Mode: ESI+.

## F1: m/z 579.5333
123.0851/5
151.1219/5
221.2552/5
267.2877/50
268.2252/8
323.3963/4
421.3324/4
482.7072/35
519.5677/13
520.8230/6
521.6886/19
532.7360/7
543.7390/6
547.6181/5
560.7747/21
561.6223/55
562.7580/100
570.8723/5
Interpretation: The ion is C37H71O4+. This scan alone may not settle the call. RT = 52.5 min

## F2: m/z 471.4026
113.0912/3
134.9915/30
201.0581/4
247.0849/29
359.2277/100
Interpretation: Ion formula probably C28H55O5+. This scan alone may not settle the call. Some main peaks are unassigned, so the spectrum may be mixed. RT = 52.8 min

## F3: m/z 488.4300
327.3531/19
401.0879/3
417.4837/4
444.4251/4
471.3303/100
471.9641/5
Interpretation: Ion formula probably C28H58NO5+. This scan alone may not settle the call. Some main peaks are unassigned, so the spectrum may be mixed. RT = 52.8 min

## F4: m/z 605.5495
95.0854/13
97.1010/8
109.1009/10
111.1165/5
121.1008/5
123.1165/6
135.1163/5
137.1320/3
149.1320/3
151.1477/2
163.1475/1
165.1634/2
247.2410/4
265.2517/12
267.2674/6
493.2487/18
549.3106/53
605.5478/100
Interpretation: Ion formula probably C39H73O4+. RT = 52.8 min

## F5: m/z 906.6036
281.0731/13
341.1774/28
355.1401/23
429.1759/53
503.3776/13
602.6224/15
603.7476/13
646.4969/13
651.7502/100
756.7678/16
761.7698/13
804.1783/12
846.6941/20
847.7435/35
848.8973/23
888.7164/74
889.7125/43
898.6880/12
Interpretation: Ion formula probably C47H89NO13P+. Some main peaks are unassigned, so the spectrum may be mixed. RT = 52.9 min

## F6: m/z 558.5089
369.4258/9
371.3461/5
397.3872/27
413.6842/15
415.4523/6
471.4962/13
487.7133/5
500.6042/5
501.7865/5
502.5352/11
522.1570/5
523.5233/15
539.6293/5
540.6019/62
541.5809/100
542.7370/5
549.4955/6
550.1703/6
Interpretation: Ion formula probably C33H68NO5+. This scan alone may not settle the call. RT = 53.1 min

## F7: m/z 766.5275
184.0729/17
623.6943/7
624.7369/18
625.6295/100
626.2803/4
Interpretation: The ion is C43H75NO8P+. The selected precursor is its M+2 isotope peak. RT = 53.2 min

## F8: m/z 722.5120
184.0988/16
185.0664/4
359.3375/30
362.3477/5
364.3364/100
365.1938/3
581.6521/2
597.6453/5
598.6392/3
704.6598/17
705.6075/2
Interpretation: The ion is C41H73NO7P+. This scan alone may not settle the call. RT = 53.3 min

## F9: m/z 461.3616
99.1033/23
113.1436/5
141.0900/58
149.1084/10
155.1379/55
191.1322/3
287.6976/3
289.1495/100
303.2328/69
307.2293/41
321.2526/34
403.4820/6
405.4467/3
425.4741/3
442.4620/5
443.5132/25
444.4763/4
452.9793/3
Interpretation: The ion is C29H49O4+. This scan alone may not settle the call. RT = 53.5 min

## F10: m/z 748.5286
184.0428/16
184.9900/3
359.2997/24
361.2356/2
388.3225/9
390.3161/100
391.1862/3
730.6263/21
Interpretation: The ion is C43H75NO7P+. Likely class: Glycerophospholipids. This scan alone may not settle the call. RT = 53.8 min.
Fragment ions: 388.3225 = C25H42NO2+; 390.3161 = C28H40N+

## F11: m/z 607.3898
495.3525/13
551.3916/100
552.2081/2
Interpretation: Ion formula probably C38H56O4P+. This scan alone may not settle the call. Some main peaks are unassigned, so the spectrum may be mixed. RT = 53.9 min

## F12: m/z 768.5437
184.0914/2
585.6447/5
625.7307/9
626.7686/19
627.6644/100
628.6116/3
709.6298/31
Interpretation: Ion formula probably C41H80NNaO8P+. This scan alone may not settle the call. Some main peaks are unassigned, so the spectrum may be mixed. RT = 54.1 min

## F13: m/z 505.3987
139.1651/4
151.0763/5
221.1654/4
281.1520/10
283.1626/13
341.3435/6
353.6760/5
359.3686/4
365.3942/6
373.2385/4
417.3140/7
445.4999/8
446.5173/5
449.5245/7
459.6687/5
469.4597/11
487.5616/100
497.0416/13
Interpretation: Ion formula probably C30H53N2O4+. This scan alone may not settle the call. Some main peaks are unassigned, so the spectrum may be mixed. RT = 54.3 min

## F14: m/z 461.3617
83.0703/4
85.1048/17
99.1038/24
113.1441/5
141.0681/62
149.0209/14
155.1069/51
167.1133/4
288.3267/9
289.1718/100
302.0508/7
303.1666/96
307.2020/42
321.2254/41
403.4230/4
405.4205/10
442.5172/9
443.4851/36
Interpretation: The ion is C29H49O4+. This scan alone may not settle the call. Some main peaks are unassigned, so the spectrum may be mixed. RT = 54.6 min

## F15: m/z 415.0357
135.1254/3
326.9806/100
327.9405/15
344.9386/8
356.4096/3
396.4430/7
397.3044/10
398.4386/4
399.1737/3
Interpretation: Reads as inorganic or metal-containing ion. This scan alone may not settle the call. RT = 54.9 min

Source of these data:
Species: Homo sapiens
Mass spectrometer: LTQ Orbitrap Velos
Treatment: icMERS-CoV infection
Material: primary lung fibroblasts
Method: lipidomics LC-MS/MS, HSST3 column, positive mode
Time: 48 h
Data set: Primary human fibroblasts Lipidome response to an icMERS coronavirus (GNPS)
